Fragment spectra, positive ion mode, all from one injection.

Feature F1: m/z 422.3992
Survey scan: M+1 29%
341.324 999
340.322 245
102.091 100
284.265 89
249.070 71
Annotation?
The ion is C27H52NO2+. This scan alone may not settle the call. Much of the strong signal is not assigned to this ion. Retention 15.0 min. Energy setting: 30.

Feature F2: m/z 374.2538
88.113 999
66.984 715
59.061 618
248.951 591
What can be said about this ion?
Ion formula probably C19H36NO6+. This scan alone may not settle the call. Much of the strong signal is not assigned to this ion. The spectrum may be mixed. Retention 15.0 min. Energy setting: 30.

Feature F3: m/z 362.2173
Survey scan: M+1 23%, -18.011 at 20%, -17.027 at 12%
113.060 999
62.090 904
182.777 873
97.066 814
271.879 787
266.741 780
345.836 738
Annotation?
The ion is C17H32NO7+. This scan alone may not settle the call. Much of the strong signal is not assigned to this ion. Retention 15.0 min. Energy setting: 30.

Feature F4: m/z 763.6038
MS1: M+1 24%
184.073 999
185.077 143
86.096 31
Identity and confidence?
Probably PC 34:0, C42H84NO8P, as [M+H]+. The selected precursor is its M+1 isotope peak. Confidence 0.88. Retention 15.0 min. Energy setting: 30.

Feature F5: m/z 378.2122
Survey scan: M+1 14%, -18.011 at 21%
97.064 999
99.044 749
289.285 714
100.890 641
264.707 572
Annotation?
The ion is C17H32NO8+. This scan alone may not settle the call. Much of the strong signal is not assigned to this ion. Retention 15.0 min. Energy setting: 30.

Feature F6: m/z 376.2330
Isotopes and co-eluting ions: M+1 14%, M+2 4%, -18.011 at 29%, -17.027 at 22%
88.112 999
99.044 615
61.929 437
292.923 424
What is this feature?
Ion formula probably C18H34NO7+. This ion alone may not settle the call. Confidence 0.78. Retention 15.0 min. Energy setting: 30.
Annotated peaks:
m/z 88.112 C5H14N+
m/z 99.044 C5H7O2+

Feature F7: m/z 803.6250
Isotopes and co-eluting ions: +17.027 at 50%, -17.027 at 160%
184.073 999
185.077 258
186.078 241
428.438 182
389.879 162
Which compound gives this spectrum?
Probably PC 36:2, C44H84NO8P, as [M+NH4]+. This scan alone may not settle the call. Confidence 0.77. Retention 15.0 min. Energy setting: 30.
Annotated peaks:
m/z 184.073 C5H15NO4P+

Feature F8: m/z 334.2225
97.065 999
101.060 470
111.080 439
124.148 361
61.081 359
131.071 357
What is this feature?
Ion formula probably C16H32NO6+. This scan alone may not settle the call. Confidence 0.79. The spectrum may be mixed. Retention 15.0 min. Energy setting: 30.
Annotated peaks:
m/z 97.065 C6H9O+
m/z 101.060 C5H9O2+
m/z 111.080 C7H11O+
m/z 131.071 C6H11O3+

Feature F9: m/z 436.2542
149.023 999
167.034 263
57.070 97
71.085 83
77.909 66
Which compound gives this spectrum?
Low-mass fragments fit 71.085 C5H11+, 57.070 C4H9+. The spectrum may be mixed. Retention 15.0 min. Energy setting: 30.

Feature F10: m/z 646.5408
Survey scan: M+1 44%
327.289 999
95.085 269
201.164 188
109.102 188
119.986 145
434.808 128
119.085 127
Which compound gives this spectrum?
Ion formula probably C40H72NO5+. Retention 15.0 min. Energy setting: 30.
Annotated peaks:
m/z 95.085 C7H11+
m/z 109.102 C8H13+
m/z 119.085 C9H11+
m/z 201.164 C15H21+
m/z 327.289 C20H39O3+

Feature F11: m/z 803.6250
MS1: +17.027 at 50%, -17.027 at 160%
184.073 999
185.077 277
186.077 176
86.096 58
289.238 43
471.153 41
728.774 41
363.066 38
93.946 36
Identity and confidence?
Ion formula probably C44H88N2O8P+. This ion alone may not settle the call. Confidence 0.85. Retention 15.0 min. Energy setting: 30.
Annotated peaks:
m/z 86.096 C5H12N+
m/z 184.073 C5H15NO4P+

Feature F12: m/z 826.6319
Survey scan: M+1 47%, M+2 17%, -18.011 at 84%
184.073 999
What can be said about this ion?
Ion formula probably C47H89NO8P+. Retention 15.0 min. Energy setting: 30.
Annotated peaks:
m/z 184.073 C5H15NO4P+

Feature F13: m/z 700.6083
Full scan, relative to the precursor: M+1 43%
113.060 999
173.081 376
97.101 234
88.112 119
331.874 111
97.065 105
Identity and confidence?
The ion is C41H82NO7+. This scan alone may not settle the call. Confidence 0.93. Retention 15.0 min. Energy setting: 30.
Annotated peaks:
m/z 97.065 C6H9O+
m/z 97.101 C7H13+
m/z 113.060 C6H9O2+
m/z 173.081 C8H13O4+

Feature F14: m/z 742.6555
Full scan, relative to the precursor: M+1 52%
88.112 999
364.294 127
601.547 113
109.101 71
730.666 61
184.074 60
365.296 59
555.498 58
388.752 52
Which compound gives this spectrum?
Low-mass fragments fit 109.101 C8H13+, 88.112 C5H14N+. Retention 15.0 min. Energy setting: 30.

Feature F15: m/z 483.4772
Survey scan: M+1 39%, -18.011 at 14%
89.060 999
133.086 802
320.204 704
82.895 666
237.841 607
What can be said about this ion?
Ion formula probably C31H63O3+. This scan alone may not settle the call. Much of the strong signal is not assigned to this ion. Retention 15.0 min. Energy setting: 30.

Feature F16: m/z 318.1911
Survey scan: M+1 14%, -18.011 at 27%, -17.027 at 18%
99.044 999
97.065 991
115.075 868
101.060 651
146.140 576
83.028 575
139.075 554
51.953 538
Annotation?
The ion is C15H28NO6+. This scan alone may not settle the call. Confidence 0.94. Retention 15.0 min. Energy setting: 30.
Annotated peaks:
m/z 97.065 C6H9O+
m/z 99.044 C5H7O2+
m/z 101.060 C5H9O2+
m/z 115.075 C6H11O2+
m/z 139.075 C8H11O2+

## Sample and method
Organism: Caenorhabditis elegans
Instrument: Thermo Orbitrap ID-X Tribrid
Material: whole worms (day 1 adults)
Time: day 1 adult
Medium: NGM plates with OP50, 51 mM NaCl
Method: positive mode lipidomics, C18
Genotype: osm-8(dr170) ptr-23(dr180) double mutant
Sample metadata: sample source: C.Elegans tissue
Dataset: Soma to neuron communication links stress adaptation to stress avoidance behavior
